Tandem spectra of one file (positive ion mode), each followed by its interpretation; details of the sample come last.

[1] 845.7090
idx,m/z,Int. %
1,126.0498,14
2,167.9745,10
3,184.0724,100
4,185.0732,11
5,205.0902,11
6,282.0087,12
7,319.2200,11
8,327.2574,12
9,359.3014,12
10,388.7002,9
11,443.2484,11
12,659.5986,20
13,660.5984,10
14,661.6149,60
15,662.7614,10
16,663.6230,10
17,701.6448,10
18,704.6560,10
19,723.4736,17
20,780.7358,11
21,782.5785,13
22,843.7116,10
Likely the lipid PC O-40:2 (C48H94NO7P, [M+NH4]+). (p = 0.74). RT = 8.0 min.
Peak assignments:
661.6149 C43H81O4+
704.6560 C45H86NO4+

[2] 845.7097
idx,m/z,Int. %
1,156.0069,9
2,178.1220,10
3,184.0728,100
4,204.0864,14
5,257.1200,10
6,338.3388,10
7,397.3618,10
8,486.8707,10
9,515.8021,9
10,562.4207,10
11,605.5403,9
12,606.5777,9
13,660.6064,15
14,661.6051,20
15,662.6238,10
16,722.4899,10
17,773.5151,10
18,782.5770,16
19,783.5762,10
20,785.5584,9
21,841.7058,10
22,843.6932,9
Likely the lipid PC O-40:2 (C48H94NO7P, [M+NH4]+). (p = 0.74). RT = 8.4 min.
Peak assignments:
178.1220 C11H16NO+
338.3388 C22H44NO+
562.4207 C30H61NO6P+
606.5777 C39H76NO3+

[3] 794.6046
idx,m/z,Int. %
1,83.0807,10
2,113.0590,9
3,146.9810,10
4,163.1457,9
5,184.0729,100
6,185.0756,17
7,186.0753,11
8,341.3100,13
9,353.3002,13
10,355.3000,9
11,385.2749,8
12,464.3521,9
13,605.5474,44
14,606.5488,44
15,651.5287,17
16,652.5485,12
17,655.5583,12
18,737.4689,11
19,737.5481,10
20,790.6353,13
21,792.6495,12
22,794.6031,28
Likely the lipid PC O-38:5 (C46H84NO7P, [M+H]+). (p = 0.74). RT = 8.7 min.
Peak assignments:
113.0590 C6H9O2+
355.3000 C25H39O+
464.3521 C24H51NO5P+
605.5474 C39H73O4+
737.5481 C43H78O7P+ loss of C3H7N

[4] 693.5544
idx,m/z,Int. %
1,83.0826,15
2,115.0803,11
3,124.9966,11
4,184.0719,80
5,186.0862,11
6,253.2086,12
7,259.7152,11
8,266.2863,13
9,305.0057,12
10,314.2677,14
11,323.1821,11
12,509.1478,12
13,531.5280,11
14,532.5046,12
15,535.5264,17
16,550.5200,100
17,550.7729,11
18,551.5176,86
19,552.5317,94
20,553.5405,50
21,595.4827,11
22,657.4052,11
The ion is C37H78N2O7P+. Class: Organic phosphoric acids and derivatives. A better scan would help confirm this. (p = 0.96). RT = 8.8 min.
Peak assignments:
124.9966 C4HN2O3+
314.2677 C18H36NO3+
532.5046 C35H66NO2+
550.5200 C35H68NO3+
552.5317 C35H70NO3+

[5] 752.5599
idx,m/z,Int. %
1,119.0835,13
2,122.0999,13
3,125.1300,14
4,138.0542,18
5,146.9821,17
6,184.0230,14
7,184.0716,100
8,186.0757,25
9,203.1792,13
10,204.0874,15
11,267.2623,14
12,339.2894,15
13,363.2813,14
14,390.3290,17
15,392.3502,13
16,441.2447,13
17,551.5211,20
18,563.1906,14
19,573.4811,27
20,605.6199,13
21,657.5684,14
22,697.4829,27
Tentative composition C43H79NO7P+. RT = 8.8 min.
Peak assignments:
138.0542 C7H8NO2+
203.1792 C15H23+
339.2894 C21H39O3+
392.3502 C25H46NO2+
551.5211 C39H67O+

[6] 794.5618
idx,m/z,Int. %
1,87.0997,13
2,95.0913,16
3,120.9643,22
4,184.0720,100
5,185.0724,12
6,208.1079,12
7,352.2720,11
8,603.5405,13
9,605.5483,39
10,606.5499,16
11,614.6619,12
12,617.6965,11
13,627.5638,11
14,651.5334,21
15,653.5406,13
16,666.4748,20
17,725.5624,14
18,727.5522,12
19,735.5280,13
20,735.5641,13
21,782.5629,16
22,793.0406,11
Tentative composition C45H81NO8P+. A better scan would help confirm this. (p = 0.59). RT = 10.4 min.
Peak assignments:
208.1079 C8H19NO3P+
605.5483 C39H73O4+
735.5280 C43H76O7P+ loss of C2H5NO
735.5641 C44H80O6P+ loss of CHNO2

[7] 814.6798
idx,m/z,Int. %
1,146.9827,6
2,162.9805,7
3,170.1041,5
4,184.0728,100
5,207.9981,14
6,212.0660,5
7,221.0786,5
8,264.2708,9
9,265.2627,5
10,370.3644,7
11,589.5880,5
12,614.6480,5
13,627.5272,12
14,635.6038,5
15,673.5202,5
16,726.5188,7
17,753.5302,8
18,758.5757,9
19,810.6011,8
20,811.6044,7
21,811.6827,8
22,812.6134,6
A weak lead: SM 41:3;O2, C46H89N2O6P, [M+NH4]+. (p = 0.57). RT = 10.5 min.
Peak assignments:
146.9827 C4H4O4P+
265.2627 C17H33N2+
370.3644 C23H48NO2+
589.5880 C40H77O2+
635.6038 C40H79N2O3+
673.5202 C37H74N2O6P+

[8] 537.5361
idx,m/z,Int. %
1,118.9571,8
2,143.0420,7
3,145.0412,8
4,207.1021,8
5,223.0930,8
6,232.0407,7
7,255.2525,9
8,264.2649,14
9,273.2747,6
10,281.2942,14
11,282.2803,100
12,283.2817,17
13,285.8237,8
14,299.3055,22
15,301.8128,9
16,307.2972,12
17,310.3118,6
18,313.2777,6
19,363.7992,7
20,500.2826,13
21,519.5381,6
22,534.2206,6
Tentative composition C34H69N2O2+. (p = 0.57). RT = 10.5 min.
Candidates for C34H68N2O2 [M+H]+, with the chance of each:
N-[2-(hexadecanoylamino)ethyl]hexadecanamide, CCCCCCCCCCCCCCCC(=O)NCCNC(=O)CCCCCCCCCCCCCCC, p=0.29
other, p=0.71
Peak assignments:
281.2942 C18H37N2+
282.2803 C18H36NO+
299.3055 C18H39N2O+
307.2972 C21H39O+
310.3118 C20H40NO+

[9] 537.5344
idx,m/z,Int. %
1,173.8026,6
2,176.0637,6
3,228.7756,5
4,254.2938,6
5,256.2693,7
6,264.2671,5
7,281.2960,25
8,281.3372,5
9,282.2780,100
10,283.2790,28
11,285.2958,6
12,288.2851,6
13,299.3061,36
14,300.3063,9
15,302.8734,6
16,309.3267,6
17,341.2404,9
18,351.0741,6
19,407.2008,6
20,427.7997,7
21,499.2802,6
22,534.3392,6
Ion C34H69N2O2+, likely [M+H]+ of C34H68N2O2; structure open. A better scan would help confirm this. (p = 0.70). RT = 10.6 min.
Candidates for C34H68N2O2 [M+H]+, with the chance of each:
N-[2-(hexadecanoylamino)ethyl]hexadecanamide, CCCCCCCCCCCCCCCC(=O)NCCNC(=O)CCCCCCCCCCCCCCC, p=0.24
2-hexyl-N-[2-(2-hexyldecanoylamino)ethyl]decanamide, CCCCCCCCC(CCCCCC)C(=O)NCCNC(=O)C(CCCCCC)CCCCCCCC, p=0.03
other, p=0.73
Peak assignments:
264.2671 C18H34N+
281.2960 C18H37N2+
282.2780 C18H36NO+
299.3061 C18H39N2O+
309.3267 C20H41N2+

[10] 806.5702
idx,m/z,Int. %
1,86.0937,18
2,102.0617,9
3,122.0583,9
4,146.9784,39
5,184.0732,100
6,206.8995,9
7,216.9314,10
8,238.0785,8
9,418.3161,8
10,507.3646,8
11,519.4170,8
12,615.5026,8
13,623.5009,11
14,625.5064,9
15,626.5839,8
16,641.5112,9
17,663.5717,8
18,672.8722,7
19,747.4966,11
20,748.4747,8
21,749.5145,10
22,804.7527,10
Ion C46H81NO8P+, likely [M+H]+ of C46H80NO8P; structure open. Class: Glycerophospholipids. (p = 0.81). RT = 10.9 min.
Peak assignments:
122.0583 C7H8NO+
626.5839 C42H76NO2+
747.4966 C43H72O8P+ loss of C3H9N
749.5145 C43H74O8P+ loss of C3H7N

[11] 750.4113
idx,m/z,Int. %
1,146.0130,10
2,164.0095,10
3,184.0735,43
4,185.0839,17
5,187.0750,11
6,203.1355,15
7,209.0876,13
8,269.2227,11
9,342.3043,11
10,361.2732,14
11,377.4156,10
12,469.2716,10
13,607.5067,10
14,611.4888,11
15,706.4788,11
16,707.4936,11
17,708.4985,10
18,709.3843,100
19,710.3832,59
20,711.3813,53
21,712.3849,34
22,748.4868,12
Formula: undetermined. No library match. RT = 11.1 min

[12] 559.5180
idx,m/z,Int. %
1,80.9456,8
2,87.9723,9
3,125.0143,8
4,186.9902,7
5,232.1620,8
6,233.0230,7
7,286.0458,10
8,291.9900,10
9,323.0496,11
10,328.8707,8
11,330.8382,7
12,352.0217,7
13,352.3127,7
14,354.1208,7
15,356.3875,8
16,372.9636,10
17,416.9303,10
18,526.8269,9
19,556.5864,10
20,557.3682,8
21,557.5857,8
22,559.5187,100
Tentative composition C34H68N2NaO2+. Another ion of the same compound would help confirm this. RT = 11.1 min

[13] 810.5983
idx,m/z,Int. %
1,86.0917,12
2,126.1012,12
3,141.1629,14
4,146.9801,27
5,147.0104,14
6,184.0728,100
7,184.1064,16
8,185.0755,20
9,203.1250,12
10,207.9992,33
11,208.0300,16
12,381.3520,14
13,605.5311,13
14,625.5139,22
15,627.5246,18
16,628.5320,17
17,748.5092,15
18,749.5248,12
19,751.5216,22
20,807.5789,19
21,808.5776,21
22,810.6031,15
Likely the lipid PC 38:4 (C46H84NO8P, [M+H]+). (p = 0.74). RT = 12.7 min.
Peak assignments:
141.1629 C10H21+
207.9992 C5H7NO6P+
381.3520 C28H45+
751.5216 C43H76O8P+ loss of C3H9N
810.6031 precursor

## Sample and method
MS platform: maXis
Study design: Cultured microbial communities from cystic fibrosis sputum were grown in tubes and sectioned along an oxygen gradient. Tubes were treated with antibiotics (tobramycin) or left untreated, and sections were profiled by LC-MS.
Run type: blank
Project: 3D WinCF Tubes
Repository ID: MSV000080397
